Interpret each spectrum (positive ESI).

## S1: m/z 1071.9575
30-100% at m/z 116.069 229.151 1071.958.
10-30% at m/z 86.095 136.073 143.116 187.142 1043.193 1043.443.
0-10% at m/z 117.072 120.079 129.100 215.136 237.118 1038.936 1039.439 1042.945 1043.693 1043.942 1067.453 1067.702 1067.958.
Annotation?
Low-mass fragments fit 116.069 C5H10NO2+, 86.095 C5H12N+. Retention time: 4.7 min.

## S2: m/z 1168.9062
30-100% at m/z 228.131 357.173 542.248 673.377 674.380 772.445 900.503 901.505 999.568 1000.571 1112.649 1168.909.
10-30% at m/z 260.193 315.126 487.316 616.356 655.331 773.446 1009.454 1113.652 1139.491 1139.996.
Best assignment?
Not annotated. Retention time: 4.5 min.

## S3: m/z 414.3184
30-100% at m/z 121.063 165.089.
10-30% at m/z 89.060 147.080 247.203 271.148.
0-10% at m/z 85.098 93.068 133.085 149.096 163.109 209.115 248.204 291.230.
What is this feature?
Ion C23H44NO5+, likely [M+NH4]+ of C23H40O5; structure open. Retention time: 7.2 min.
Peak assignments: 209.115 C12H17O3+; 165.089 C10H13O2+; 163.109 C11H15O+; 149.096 C10H13O+; 147.080 C10H11O+; 121.063 C8H9O+; 93.068 C7H9+
Ranked candidates for C23H40O5 [M+NH4]+: CCCCCCC(C)(C)c1ccc(OCCOCCOCCOCCO)cc1 30%; not listed 70%

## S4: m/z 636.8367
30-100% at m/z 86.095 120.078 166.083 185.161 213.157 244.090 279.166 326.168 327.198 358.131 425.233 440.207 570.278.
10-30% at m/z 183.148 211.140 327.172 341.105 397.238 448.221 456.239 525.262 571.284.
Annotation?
Low-mass fragments fit 86.095 C5H12N+. Retention time: 4.6 min.

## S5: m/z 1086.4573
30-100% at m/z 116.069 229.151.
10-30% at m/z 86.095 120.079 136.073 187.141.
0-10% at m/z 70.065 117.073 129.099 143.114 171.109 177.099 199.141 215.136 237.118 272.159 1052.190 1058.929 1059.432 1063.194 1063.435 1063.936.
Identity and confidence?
Tentatively Desmopressin, N=C(N)NCCCC(NC(=O)C1CCCN1C(=O)C1CSSCCC(=O)NC(Cc2ccc(O)cc2)C(=O)NC(Cc2ccccc2)C(=O)NC(CCC(N)=O)C(=O)NC(CC(N)=O)C(=O)N1)C(=O)NCC(N)=O or a related isomer (C46H64N14O12S2, [M+NH4]+). Retention time: 4.7 min.
Peak assignments: 86.095 C5H12N+; 70.065 C4H8N+
Ranked candidates for C46H64N14O12S2 [M+NH4]+: Desmopressin, N=C(N)NCCCC(NC(=O)C1CCCN1C(=O)C1CSSCCC(=O)NC(Cc2ccc(O)cc2)C(=O)NC(Cc2ccccc2)C(=O)NC(CCC(N)=O)C(=O)NC(CC(N)=O)C(=O)N1)C(=O)NCC(N)=O 16%; not listed 84%

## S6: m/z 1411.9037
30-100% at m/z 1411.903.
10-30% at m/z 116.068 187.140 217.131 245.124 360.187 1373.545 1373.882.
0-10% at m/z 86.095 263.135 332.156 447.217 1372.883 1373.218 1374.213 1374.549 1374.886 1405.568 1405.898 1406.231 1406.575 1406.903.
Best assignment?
Low-mass fragments fit 116.068 C5H10NO2+, 86.095 C5H12N+. Retention time: 4.6 min.

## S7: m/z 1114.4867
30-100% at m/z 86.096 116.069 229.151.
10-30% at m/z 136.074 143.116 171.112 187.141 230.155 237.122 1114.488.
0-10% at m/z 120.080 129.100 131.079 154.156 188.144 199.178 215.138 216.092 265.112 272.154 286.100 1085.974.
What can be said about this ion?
Low-mass fragments fit 154.156 C10H20N+, 116.069 C5H10NO2+, 86.096 C5H12N+. Retention time: 5.0 min.

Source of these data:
Source: Solanum tuberosum
Mass spectrometer: maXis
Preparation in this study: C18 reversed-phase UHPLC on a Bruker maXis Impact, positive polarity, LC-MS and LC-MS/MS.
Method: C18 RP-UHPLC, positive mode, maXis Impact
Data set: Food potato 2018
MassIVE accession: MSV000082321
